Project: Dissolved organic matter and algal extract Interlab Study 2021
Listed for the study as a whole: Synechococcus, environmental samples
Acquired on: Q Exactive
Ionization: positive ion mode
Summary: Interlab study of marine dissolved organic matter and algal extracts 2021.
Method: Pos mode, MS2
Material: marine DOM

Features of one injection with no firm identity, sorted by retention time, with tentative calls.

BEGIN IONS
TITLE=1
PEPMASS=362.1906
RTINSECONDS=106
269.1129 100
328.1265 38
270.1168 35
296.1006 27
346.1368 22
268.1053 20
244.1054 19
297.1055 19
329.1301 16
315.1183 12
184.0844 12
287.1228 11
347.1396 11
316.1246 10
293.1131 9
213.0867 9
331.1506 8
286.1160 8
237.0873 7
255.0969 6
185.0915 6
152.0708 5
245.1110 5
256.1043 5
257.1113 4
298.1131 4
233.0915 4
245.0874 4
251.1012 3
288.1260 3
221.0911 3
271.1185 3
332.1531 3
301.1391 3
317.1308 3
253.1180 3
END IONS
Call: Probably not a sample metabolite as such: calcium adduct ion, CaC15H34N2O3S+. Estimated probability 0.67.

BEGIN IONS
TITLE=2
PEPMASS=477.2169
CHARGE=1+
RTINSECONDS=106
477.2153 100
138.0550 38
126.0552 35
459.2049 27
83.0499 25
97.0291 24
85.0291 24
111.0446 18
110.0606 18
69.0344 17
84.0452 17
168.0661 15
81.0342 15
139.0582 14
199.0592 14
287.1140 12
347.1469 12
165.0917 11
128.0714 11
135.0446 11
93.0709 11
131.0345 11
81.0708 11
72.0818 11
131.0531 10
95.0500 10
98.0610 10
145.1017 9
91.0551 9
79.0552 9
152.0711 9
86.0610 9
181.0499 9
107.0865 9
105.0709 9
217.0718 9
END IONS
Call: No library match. No formula scored well. By mass alone: 128.0714 C6H10NO2+, 110.0606 C6H8NO+, 97.0291 C5H5O2+, 85.0291 C4H5O2+, 84.0452 C4H6NO+, 83.0499 C5H7O+, 81.0342 C5H5O+, 69.0344 C4H5O+.

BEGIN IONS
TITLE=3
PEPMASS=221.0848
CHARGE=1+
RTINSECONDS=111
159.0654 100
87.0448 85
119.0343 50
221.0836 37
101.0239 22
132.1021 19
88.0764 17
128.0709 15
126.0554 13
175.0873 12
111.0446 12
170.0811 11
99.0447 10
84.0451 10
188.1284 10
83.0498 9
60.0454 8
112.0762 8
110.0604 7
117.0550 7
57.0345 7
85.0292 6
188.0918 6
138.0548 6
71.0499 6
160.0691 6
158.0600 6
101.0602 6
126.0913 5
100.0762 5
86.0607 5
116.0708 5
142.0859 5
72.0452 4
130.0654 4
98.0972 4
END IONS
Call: Tentative composition C9H17O4S+. This spectrum alone may not be enough to confirm it. Estimated probability 0.77.
